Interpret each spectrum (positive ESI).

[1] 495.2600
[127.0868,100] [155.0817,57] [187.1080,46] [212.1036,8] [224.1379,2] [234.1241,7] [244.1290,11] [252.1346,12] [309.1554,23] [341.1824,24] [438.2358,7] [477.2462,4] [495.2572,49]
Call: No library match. Tentative formulas, best first: C27H35N4O5+ (87% of fragment height). Fragments with one fitting formula: 155.0817 C7H11N2O2+, 127.0868 C6H11N2O+. Observed at 48 s.

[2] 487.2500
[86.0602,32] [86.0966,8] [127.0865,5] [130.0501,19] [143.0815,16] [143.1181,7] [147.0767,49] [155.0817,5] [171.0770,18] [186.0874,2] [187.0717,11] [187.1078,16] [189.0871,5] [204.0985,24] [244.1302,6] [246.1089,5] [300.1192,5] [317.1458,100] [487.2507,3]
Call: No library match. Tentative formulas, best first: C19H39N2O12+ (95% of fragment height). Fragments with one fitting formula: 171.0770 C7H11N2O3+, 155.0817 C7H11N2O2+, 147.0767 C5H11N2O3+, 143.1181 C7H15N2O+, 143.0815 C6H11N2O2+, 130.0501 C5H8NO3+, 86.0966 C5H12N+, 86.0602 C4H8NO+. Observed at 50 s.

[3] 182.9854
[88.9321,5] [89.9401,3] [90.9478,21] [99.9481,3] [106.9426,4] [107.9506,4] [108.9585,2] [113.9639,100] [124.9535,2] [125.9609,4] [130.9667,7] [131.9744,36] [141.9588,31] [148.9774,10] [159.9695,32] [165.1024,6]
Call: Probably not a sample metabolite as such: iron adduct ion, FeC5H7N2O2+. Estimated probability 0.91. Observed at 50 s.

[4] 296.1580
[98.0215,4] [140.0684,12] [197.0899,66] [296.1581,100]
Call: Ion C12H23N3NaO4+, likely [M+Na]+ of C12H23N3O4; structure open. Estimated probability 0.72. Observed at 51 s.
Peaks: m/z 296.1581 C12H23N3NaO4+ precursor; m/z 197.0899 C7H14N2NaO3+ (loss of C5H9NO); m/z 140.0684 C5H11NNaO2+; m/z 98.0215 C2H5NNaO2+
Ranked candidates for C12H23N3O4 [M+Na]+: Gly-Val-Val, CC(C)C(NC(=O)C(NC(=O)CN)C(C)C)C(=O)O 49%; not listed 51%

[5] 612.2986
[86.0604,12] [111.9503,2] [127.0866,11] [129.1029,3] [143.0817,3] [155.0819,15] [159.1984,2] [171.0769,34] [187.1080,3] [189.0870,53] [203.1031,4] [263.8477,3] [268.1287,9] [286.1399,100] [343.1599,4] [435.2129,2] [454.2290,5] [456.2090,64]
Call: Best ion formula, uncertain: C26H42N7O10+. Another ion of the same compound would help confirm this. Estimated probability 0.53. Observed at 51 s.
Peaks: m/z 456.2090 C19H30N5O8+; m/z 454.2290 C20H32N5O7+; m/z 286.1399 C12H20N3O5+; m/z 268.1287 C12H18N3O4+; m/z 189.0870 C7H13N2O4+; m/z 171.0769 C7H11N2O3+; m/z 155.0819 C7H11N2O2+; m/z 127.0866 C6H11N2O+; m/z 86.0604 C4H8NO+

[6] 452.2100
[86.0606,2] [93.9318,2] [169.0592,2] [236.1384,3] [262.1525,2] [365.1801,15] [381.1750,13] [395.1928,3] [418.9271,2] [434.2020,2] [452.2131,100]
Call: Best ion formula, uncertain: C18H31N5NaO7+. Another ion of the same compound would help confirm this. Estimated probability 0.68. Observed at 52 s.
Peaks: m/z 452.2131 C18H31N5NaO7+ precursor; m/z 434.2020 C18H29N5NaO6+ (loss of H2O); m/z 395.1928 C18H27N4O6+ (loss of H4NNaO); m/z 381.1750 C15H26N4NaO6+ (loss of C3H5NO); m/z 365.1801 C15H26N4NaO5+ (loss of C3H5NO2); m/z 262.1525 C12H21N3NaO2+; m/z 169.0592 C5H10N2NaO3+; m/z 86.0606 C4H8NO+

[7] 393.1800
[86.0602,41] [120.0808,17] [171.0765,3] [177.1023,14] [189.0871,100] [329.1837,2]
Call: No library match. Tentative formulas, best first: C15H29N4O6S+ (100% of fragment height); C23H25N2O4+ (92% of fragment height). Fragments with one fitting formula: 120.0808 C8H10N+, 86.0602 C4H8NO+. Often a marker: 120.0808 (phenylalanine immonium); isomers are possible. Observed at 54 s.

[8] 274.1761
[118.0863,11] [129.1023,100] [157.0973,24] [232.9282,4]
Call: Ion C12H24N3O4+, likely [M+H]+ of C12H23N3O4; structure open. Class: Carboxylic acids and derivatives. Estimated probability 0.88. Observed at 55 s.
Peaks: m/z 157.0973 C7H13N2O2+; m/z 129.1023 C6H13N2O+; m/z 118.0863 C5H12NO2+
Ranked candidates for C12H23N3O4 [M+H]+: Gly-Val-Val, CC(C)C(NC(=O)C(NC(=O)CN)C(C)C)C(=O)O 43%; not listed 57%

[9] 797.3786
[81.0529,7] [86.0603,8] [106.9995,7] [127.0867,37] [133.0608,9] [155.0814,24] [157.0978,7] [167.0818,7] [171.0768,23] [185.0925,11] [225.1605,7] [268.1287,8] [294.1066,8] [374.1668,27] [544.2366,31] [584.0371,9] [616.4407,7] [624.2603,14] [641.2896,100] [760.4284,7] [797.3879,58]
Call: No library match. Formula: undetermined. Fragments with one fitting formula: 171.0768 C7H11N2O3+, 167.0818 C8H11N2O2+, 157.0978 C7H13N2O2+, 127.0867 C6H11N2O+, 86.0603 C4H8NO+. Observed at 58 s.

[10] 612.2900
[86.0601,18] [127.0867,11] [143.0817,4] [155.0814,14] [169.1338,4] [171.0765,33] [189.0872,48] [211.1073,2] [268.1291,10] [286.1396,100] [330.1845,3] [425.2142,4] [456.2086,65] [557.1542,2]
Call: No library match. Formula: undetermined. Fragments with one fitting formula: 171.0765 C7H11N2O3+, 127.0867 C6H11N2O+, 86.0601 C4H8NO+. Observed at 61 s.

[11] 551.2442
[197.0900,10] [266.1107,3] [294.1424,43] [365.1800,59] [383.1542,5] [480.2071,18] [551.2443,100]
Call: Best ion formula, uncertain: C22H36N6NaO9+. Estimated probability 0.52. Observed at 63 s.
Peaks: m/z 551.2443 C22H36N6NaO9+ precursor; m/z 197.0900 C7H14N2NaO3+

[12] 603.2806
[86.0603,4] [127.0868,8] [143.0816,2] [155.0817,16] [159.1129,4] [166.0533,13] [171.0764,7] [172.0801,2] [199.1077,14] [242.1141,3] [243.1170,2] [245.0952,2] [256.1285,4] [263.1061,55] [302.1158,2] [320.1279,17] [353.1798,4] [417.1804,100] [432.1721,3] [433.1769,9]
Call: Ion C25H43N6O9S+, likely [M+H]+ of C25H42N6O9S; structure open. Class: Polypeptides. Estimated probability 0.75. Observed at 66 s.
Peaks: m/z 417.1804 C17H29N4O6S+; m/z 199.1077 C9H15N2O3+; m/z 171.0764 C7H11N2O3+; m/z 166.0533 C5H12NO3S+; m/z 159.1129 C7H15N2O2+; m/z 155.0817 C7H11N2O2+; m/z 127.0868 C6H11N2O+

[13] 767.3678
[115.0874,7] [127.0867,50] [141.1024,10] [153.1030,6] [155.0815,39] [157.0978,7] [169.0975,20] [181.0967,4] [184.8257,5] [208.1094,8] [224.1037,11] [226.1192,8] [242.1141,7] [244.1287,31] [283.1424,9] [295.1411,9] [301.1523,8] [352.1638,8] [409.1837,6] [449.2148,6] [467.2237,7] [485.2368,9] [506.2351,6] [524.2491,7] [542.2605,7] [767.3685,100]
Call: Ion C32H51N10O12+, likely [M+H]+ of C32H50N10O12; structure open. Estimated probability 0.71. Observed at 66 s.
Peaks: m/z 767.3685 C32H51N10O12+ precursor; m/z 352.1638 C16H18N9O+; m/z 283.1424 C13H15N8+; m/z 244.1287 C10H18N3O4+; m/z 226.1192 C10H16N3O3+; m/z 224.1037 C10H14N3O3+; m/z 208.1094 C12H16O3+•; m/z 181.0967 C9H13N2O2+; m/z 169.0975 C8H13N2O2+; m/z 157.0978 C7H13N2O2+; m/z 155.0815 C7H11N2O2+; m/z 153.1030 C8H13N2O+; m/z 141.1024 C7H13N2O+; m/z 127.0867 C6H11N2O+; m/z 115.0874 C5H11N2O+
Ranked candidates for C32H50N10O12 [M+H]+: CC(NC(=O)C1CCCN1C(=O)CN)C(=O)NCC(=O)N1CCCC1C(=O)NC(CO)C(=O)NCC(=O)N1CCCC1C(=O)NC(C)C(=O)NCC(=O)O (in silico) 12%; not listed 88%

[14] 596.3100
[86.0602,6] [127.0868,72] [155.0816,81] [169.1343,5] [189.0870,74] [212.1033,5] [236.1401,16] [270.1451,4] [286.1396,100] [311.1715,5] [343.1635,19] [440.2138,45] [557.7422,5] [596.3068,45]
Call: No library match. Formula: undetermined. Fragments with one fitting formula: 169.1343 C9H17N2O+, 155.0816 C7H11N2O2+, 127.0868 C6H11N2O+, 86.0602 C4H8NO+. Observed at 67 s.

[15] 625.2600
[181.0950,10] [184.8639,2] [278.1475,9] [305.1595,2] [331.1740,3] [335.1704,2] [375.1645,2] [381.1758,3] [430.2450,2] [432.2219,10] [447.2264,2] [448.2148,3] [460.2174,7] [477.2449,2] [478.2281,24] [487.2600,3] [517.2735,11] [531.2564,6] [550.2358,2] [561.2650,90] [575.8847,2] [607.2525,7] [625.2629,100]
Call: Best ion formula, uncertain: C25H42N6NaO9S+. Another ion of the same compound would help confirm this. Estimated probability 0.74. Observed at 68 s.
Peaks: m/z 625.2629 C25H42N6NaO9S+ precursor; m/z 607.2525 C25H40N6NaO8S+ (loss of H2O); m/z 561.2650 C24H38N6NaO8+ (loss of CH4OS); m/z 517.2735 C23H38N6NaO6+; m/z 278.1475 C12H21N3NaO3+; m/z 181.0950 C7H14N2NaO2+

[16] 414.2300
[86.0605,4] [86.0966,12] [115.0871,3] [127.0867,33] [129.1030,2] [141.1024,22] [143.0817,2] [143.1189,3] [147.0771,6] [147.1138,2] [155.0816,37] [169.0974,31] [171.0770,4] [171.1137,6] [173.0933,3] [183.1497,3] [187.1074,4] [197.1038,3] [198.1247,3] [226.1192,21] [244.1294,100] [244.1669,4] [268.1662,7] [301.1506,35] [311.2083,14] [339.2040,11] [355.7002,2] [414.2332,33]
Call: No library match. Formula: undetermined. Fragments with one fitting formula: 169.0974 C8H13N2O2+, 155.0816 C7H11N2O2+, 141.1024 C7H13N2O+, 127.0867 C6H11N2O+, 86.0966 C5H12N+. Observed at 69 s.

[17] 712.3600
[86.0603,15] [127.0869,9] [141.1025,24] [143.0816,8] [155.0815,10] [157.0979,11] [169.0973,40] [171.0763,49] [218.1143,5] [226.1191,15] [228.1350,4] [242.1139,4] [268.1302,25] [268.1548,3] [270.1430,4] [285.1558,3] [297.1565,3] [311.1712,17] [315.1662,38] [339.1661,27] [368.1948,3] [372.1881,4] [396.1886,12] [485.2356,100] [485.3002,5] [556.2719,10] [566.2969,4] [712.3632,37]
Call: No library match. Tentative formulas, best first: C29H54N5O15+ (100% of fragment height). Fragments with one fitting formula: 171.0763 C7H11N2O3+, 169.0973 C8H13N2O2+, 143.0816 C6H11N2O2+, 141.1025 C7H13N2O+, 127.0869 C6H11N2O+, 86.0603 C4H8NO+. Observed at 72 s.

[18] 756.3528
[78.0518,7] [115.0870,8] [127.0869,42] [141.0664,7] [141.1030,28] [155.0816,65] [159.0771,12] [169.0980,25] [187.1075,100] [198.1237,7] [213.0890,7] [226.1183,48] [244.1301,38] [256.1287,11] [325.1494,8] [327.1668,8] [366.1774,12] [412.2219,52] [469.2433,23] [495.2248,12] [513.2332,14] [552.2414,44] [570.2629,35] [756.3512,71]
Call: Best ion formula, uncertain: C31H50N9O13+. Estimated probability 0.56. Observed at 74 s.
Peaks: m/z 756.3512 C31H50N9O13+ precursor; m/z 325.1494 C13H25O9+; m/z 256.1287 C11H18N3O4+; m/z 226.1183 C10H16N3O3+; m/z 213.0890 C10H9N6+; m/z 198.1237 C9H16N3O2+; m/z 187.1075 C8H15N2O3+; m/z 169.0980 C8H13N2O2+; m/z 159.0771 C6H11N2O3+; m/z 155.0816 C7H11N2O2+; m/z 141.1030 C7H13N2O+; m/z 141.0664 C6H9N2O2+; m/z 127.0869 C6H11N2O+; m/z 115.0870 C5H11N2O+

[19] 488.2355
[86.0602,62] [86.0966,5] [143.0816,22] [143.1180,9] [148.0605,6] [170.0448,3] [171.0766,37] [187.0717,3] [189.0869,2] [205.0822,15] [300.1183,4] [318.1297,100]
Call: Tentatively CC(C)CC(NC(=O)CN)C(=O)N1CC(O)CC1C(=O)NCC(=O)NC(CCC(=O)O)C(=O)O or a related isomer (C20H33N5O9, [M+H]+). Class: Carboxylic acids and derivatives. Estimated probability 0.52. Observed at 74 s.
Peaks: m/z 318.1297 C12H20N3O7+; m/z 205.0822 C7H13N2O5+; m/z 171.0766 C7H11N2O3+; m/z 148.0605 C5H10NO4+; m/z 143.1180 C7H15N2O+; m/z 143.0816 C6H11N2O2+; m/z 86.0966 C5H12N+; m/z 86.0602 C4H8NO+
Ranked candidates for C20H33N5O9 [M+H]+: CC(C)CC(NC(=O)CN)C(=O)N1CC(O)CC1C(=O)NCC(=O)NC(CCC(=O)O)C(=O)O 41%; CCC(C)C(NC(=O)CN)C(=O)N1CC(O)CC1C(=O)NCC(=O)NC(CCC(=O)O)C(=O)O (in silico) 4%; not listed 55%

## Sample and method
Sample origin: Pseudomonas sp. 1606 and Bacillus
MS platform: Q Exactive
Study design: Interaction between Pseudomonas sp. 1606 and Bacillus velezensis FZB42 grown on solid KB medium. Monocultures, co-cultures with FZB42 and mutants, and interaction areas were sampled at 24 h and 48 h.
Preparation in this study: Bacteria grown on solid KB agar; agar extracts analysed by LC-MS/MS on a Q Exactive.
Time: 24 h
Data set: Pseud Bac interaction
Accession: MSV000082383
